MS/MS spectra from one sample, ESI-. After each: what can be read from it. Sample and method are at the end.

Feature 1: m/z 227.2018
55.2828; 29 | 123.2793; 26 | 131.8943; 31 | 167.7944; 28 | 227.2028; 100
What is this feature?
Composition C14H27O2-; not identified further. This scan alone may not settle the call. Much of the strong signal is not assigned to this ion. RT = 1085 s CE 77.

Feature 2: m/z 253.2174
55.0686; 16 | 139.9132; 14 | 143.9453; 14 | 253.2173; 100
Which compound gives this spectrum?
Composition C16H29O2-; not identified further. RT = 1086 s CE 77.

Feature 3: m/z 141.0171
59.0139; 100 C2H3O2- (C2H3NaO2 lost)
Identity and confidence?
Best ion formula, uncertain: C4H6NaO4-. This ion alone may not settle the call. RT = 1086 s CE 77.

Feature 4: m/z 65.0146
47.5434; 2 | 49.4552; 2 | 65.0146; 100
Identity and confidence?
Best ion formula, uncertain: C3HN2-. This scan alone may not settle the call. RT = 1086 s CE 77.

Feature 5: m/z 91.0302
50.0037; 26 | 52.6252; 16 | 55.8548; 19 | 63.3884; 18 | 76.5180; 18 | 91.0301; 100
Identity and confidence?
Composition C5H3N2-; not identified further. This scan alone may not settle the call. RT = 1086 s CE 77.

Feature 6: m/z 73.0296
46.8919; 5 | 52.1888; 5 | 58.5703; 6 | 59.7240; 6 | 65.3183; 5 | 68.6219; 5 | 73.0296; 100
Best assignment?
Composition C3H5O2-; not identified further. This scan alone may not settle the call. RT = 1087 s CE 77.

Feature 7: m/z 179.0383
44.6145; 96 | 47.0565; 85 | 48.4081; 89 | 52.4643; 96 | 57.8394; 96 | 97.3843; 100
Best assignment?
Best ion formula, uncertain: C6H11O4S-. This scan alone may not settle the call. Much of the strong signal is not assigned to this ion. RT = 1087 s CE 77.

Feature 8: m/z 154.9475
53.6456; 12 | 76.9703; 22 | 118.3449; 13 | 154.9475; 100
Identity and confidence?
Best ion formula, uncertain: C2H3O4S2-. This scan alone may not settle the call. The spectrum may be mixed. RT = 1087 s CE 77.

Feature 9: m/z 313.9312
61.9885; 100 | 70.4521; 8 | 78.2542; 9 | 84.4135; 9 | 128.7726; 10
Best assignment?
Reads as inorganic or metal-containing ion. This scan alone may not settle the call. RT = 1088 s CE 77.

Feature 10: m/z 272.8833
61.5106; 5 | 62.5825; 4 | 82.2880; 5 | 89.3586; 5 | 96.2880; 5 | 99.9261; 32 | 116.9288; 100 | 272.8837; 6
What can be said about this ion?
Reads as inorganic or metal-containing ion. This scan alone may not settle the call. RT = 1088 s CE 77.

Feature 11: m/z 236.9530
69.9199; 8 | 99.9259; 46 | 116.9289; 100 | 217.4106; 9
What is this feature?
Reads as inorganic or metal-containing ion. This scan alone may not settle the call. RT = 1088 s CE 77.

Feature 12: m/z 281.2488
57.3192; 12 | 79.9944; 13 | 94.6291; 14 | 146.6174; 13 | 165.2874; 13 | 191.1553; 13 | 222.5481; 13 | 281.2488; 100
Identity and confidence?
Composition C18H33O2-; not identified further. This scan alone may not settle the call. RT = 1088 s CE 77.

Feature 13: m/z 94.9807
76.9701; 100 CHO2S- (H2O lost) | 88.8769; 6 | 94.9810; 23 CH3O3S- precursor
What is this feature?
Composition CH3O3S-; not identified further. This scan alone may not settle the call. RT = 1089 s CE 77.
Chance of each structure for CH4O3S [M-H]-: Methanesulfonic acid, CS(=O)(=O)O (26%) | C=S(=O)(O)O (5%) | hydroxymethanesulfinic acid, O=S(O)CO (3%) | other (66%)

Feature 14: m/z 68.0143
50.0036; 57 C3N- (H2O lost) | 51.9230; 9 | 58.0927; 10 | 68.0143; 100 C3H2NO- precursor
What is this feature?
Ion C3H2NO-, likely [M-H]- of C3H3NO; structure open. RT = 1089 s CE 77.

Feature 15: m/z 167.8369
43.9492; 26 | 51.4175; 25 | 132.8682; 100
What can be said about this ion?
Reads as inorganic or metal-containing ion. This scan alone may not settle the call. RT = 1089 s CE 77.

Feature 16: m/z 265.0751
59.0140; 100 C2H3O2- | 85.4762; 21 | 96.9602; 32 HO4S- | 156.4040; 21 | 162.5769; 21 | 232.5818; 24
Which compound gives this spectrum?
Best ion formula, uncertain: C10H17O6S-. This scan alone may not settle the call. RT = 1089 s CE 77.

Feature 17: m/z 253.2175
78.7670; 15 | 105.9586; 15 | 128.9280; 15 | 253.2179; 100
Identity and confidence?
Composition C16H29O2-; not identified further. This scan alone may not settle the call. RT = 1089 s CE 77.

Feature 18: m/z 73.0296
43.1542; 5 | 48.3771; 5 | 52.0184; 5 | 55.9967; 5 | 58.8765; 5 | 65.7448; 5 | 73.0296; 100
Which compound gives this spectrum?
Best ion formula, uncertain: C3H5O2-. This scan alone may not settle the call. RT = 1090 s CE 77.

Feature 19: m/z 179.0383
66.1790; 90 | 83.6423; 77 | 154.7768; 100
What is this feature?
Best ion formula, uncertain: C6H11O4S-. This scan alone may not settle the call. Much of the strong signal is not assigned to this ion. RT = 1091 s CE 77.

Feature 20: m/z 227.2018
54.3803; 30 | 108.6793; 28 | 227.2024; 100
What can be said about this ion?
Composition C14H27O2-; not identified further. This scan alone may not settle the call. RT = 1091 s CE 77.

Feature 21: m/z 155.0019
59.0138; 68 C2H3O2- (CH4O3S lost) | 63.7417; 59 | 76.9700; 100 CHO2S- (C2H6O3 lost) | 136.6370; 63
Annotation?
Best ion formula, uncertain: C3H7O5S-. RT = 1092 s CE 77.
Chance of each structure: LLQ, O=S(=O)(O)CC(O)CO as [M-H]- (6%) | methyl hydroxymethanesulfinate, COS(=O)CO as [M+HCOO]- (4%) | 1,2,3-trihydroxypropane-1-sulfinic acid, O=S(O)C(O)C(O)CO as [M-H]- (4%) | other (86%)

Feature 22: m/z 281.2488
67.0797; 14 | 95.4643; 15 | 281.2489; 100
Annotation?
Composition C18H33O2-; not identified further. This scan alone may not settle the call. RT = 1092 s CE 77.

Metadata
Organism: Escherichia coli
MS platform: Thermo Orbitrap Exploris 240
Dose: 4x MIC
Material: bacterial cell pellet
Time: 0 h
Strain: clinical isolate
Data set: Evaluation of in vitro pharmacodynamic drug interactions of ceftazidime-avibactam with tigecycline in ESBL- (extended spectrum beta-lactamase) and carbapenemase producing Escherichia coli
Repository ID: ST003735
